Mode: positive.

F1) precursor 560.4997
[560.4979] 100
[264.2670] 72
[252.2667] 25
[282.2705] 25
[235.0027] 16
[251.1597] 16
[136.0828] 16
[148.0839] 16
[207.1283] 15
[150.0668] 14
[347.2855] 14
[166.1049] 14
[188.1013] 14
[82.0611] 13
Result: Ion formula C34H67NNaO3+; adduct and structure open. This ion alone may not settle the call. tR 9.6 min.

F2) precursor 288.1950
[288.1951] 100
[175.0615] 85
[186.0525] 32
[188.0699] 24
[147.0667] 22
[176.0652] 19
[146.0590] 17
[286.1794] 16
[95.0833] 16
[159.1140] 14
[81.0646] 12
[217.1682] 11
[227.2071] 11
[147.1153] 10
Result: Tentative composition C18H26NO2+. tR 7.0 min.

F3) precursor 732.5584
[184.0721] 100 (C5H15NO4P+)
[592.5403] 30 (C34H75NO4P+)
[591.5372] 26 (C38H71O4+)
[389.3005] 21
[593.5397] 20
[182.0251] 18
[589.5203] 17 (C38H69O4+)
[592.6542] 16
[398.4829] 16
[97.0996] 15
[391.2843] 15 (C24H39O4+)
[507.2628] 15
[142.1526] 15
[355.2901] 15
Result: Tentative composition C40H79NO8P+. This scan alone may not settle the call. tR 8.9 min.

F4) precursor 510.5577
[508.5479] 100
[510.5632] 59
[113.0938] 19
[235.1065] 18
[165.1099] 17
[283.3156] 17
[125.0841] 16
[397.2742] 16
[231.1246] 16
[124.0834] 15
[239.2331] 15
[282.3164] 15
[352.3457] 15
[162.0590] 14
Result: Tentative composition C34H72NO+. This scan alone may not settle the call. Much of the strong signal is not assigned to this ion. tR 8.9 min.

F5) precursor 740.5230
[381.2616] 100 (C22H37O5+)
[382.2641] 24
[164.0070] 11
[120.9624] 8
[382.3382] 6
[383.2683] 6
[603.5380] 6 (C39H71O4+)
[577.5210] 5
[378.2447] 5 (C25H32NO2+)
[740.5211] 5 (precursor)
[442.3192] 5
[171.1385] 4 (C10H19O2+)
[142.9445] 4
[381.2119] 4
Result: Tentative composition C41H75NO8P+. The call may need more than this one scan. tR 8.0 min.

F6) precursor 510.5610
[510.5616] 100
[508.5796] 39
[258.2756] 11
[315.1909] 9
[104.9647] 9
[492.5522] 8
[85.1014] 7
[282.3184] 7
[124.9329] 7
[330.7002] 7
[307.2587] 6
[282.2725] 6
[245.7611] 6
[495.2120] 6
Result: Tentative composition C34H72NO+. This scan alone may not settle the call. tR 12.8 min.

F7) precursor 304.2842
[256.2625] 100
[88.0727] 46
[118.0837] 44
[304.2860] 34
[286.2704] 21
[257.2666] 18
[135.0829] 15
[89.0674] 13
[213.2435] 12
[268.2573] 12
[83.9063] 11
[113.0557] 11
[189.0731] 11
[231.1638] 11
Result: Tentative composition C17H38NO3+. Much of the strong signal is not assigned to this ion. tR 6.1 min.

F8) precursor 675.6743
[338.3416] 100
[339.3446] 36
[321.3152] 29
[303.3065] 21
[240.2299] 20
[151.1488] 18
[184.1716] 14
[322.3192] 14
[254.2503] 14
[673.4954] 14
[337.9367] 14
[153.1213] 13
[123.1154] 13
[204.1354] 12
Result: Ion formula C44H87N2O2+; adduct and structure open. This scan alone may not settle the call. Much of the strong signal is not assigned to this ion. tR 10.1 min.

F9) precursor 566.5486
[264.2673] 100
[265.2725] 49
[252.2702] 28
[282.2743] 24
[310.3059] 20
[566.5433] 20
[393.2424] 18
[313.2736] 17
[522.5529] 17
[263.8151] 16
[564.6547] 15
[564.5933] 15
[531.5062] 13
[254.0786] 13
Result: Likely the lipid Cer 36:1;O2 (C36H71NO3, [M+H]+). Much of the strong signal is not assigned to this ion. tR 12.5 min.

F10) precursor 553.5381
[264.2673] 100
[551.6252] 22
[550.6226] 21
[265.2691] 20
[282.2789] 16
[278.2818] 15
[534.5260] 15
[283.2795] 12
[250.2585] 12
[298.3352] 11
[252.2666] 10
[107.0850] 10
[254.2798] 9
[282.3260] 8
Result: Tentative composition C35H70NO3+. The selected precursor is its M+1 isotope peak. tR 11.0 min.

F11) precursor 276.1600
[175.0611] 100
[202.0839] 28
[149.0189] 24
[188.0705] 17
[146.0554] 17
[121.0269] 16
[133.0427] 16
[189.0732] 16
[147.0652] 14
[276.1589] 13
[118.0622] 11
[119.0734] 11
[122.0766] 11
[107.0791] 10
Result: Ion C16H22NO3+, likely [M+H]+ of C16H21NO3; structure open. Much of the strong signal is not assigned to this ion. tR 8.4 min.

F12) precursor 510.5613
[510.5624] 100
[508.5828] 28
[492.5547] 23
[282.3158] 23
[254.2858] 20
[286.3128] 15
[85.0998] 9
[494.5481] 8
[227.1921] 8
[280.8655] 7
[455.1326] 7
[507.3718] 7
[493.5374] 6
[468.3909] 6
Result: Tentative composition C34H72NO+. tR 11.7 min.

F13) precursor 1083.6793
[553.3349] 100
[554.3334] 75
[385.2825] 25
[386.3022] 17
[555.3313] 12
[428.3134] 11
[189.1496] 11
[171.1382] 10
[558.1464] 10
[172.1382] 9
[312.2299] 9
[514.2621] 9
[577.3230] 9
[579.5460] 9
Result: Tentative composition C56H100NaO18+. This scan alone may not settle the call. Much of the strong signal is not assigned to this ion. tR 8.0 min.

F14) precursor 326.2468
[172.0755] 100 (C11H10NO+)
[326.2487] 100 (precursor)
[173.0824] 33 (C11H11NO+•)
[324.2263] 27
[184.0760] 24 (C12H10NO+)
[159.0649] 24
[199.0944] 21
[186.0849] 18
[198.0911] 16 (C13H12NO+)
[211.0979] 15
[233.1051] 14
[174.0894] 12
[95.0692] 12
[224.1130] 11
Result: Tentative composition C22H32NO+. tR 7.3 min.
Possible structures for C22H31NO [M+H]+ (probability): 3-[(E)-dodec-1-enyl]-2-methyl-1H-quinolin-4-one, CCCCCCCCCCC=Cc1c(C)[nH]c2ccccc2c1=O: 0.13; 1-ethyl-2-[(E)-undec-1-enyl]quinolin-4-one, CCCCCCCCCC=Cc1cc(=O)c2ccccc2n1CC: 0.08; 2-[(Z)-dodec-5-enyl]-1-methylquinolin-4-one, CCCCCCC=CCCCCc1cc(=O)c2ccccc2n1C: 0.08; not listed: 0.71

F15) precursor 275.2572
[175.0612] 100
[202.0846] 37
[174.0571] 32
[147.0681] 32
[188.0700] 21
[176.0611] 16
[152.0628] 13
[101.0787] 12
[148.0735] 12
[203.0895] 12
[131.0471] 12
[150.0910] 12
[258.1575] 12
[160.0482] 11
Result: Formula: undetermined. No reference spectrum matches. tR 9.1 min.

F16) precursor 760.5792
[184.0713] 100 (C9H12O4+•)
[760.5818] 26 (precursor)
[185.0759] 17
[133.0825] 14
[743.5630] 12 (C42H80O8P+ (loss of NH3))
[405.3008] 12 (C25H41O4+)
[164.9163] 11
[177.1119] 10
[279.1616] 8
[415.2580] 8 (C22H40O5P+)
[204.0840] 8
[89.0598] 7
[221.1366] 7
[275.0486] 7
Result: Tentative composition C42H83NO8P+. This scan alone may not settle the call. tR 8.4 min.

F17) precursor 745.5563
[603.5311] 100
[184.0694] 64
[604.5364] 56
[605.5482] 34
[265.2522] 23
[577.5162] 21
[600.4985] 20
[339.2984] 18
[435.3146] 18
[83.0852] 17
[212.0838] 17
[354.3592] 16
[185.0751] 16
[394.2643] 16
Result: Precursor loses C2H8NO4P to 604.5364. Small ions: 83.0852 C6H11+. Formula: undetermined. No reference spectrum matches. tR 9.0 min.

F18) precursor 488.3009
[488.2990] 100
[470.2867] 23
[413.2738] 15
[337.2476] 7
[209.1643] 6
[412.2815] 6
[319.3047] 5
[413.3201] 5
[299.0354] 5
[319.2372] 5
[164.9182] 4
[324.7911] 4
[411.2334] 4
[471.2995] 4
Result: Ion formula C26H43NNaO6+; adduct and structure open. This scan alone may not settle the call. tR 5.0 min.

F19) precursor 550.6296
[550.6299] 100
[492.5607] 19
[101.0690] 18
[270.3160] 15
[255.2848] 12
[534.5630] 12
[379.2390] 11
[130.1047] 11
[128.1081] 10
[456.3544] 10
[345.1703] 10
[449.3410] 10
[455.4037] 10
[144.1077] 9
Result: Tentative composition C38H80N+. tR 12.9 min.

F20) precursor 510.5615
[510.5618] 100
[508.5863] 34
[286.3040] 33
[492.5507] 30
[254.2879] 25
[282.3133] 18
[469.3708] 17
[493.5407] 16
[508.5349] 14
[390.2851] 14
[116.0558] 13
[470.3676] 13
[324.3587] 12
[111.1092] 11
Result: Tentative composition C34H72NO+. Much of the strong signal is not assigned to this ion. tR 12.3 min.

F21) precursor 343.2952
[240.2321] 100 (C15H30NO+)
[241.2354] 20
[183.1722] 14
[109.0973] 9
[95.0851] 7 (C7H11+)
[123.1105] 4
[242.2339] 4
[241.1582] 3
Result: Ion formula C19H39N2O3+; adduct and structure open. This scan alone may not settle the call. tR 5.5 min.

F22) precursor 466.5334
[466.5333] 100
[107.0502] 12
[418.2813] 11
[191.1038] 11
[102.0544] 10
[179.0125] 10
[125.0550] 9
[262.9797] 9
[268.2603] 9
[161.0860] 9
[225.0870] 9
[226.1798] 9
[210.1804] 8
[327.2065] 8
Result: Tentative composition C32H68N+. This scan alone may not settle the call. tR 9.0 min.

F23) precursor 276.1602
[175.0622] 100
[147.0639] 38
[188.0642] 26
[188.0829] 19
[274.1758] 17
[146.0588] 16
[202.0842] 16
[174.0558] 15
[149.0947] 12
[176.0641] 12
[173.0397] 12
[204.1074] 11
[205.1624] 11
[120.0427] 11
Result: Tentative composition C16H22NO3+. Much of the strong signal is not assigned to this ion. tR 11.8 min.

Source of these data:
Species: Pseudomonas aeruginosa
MS platform: maXis
Treatment: no bicarbonate (control)
Strain: PA14
Title: Bicarbonate and Pseudomonas 3D
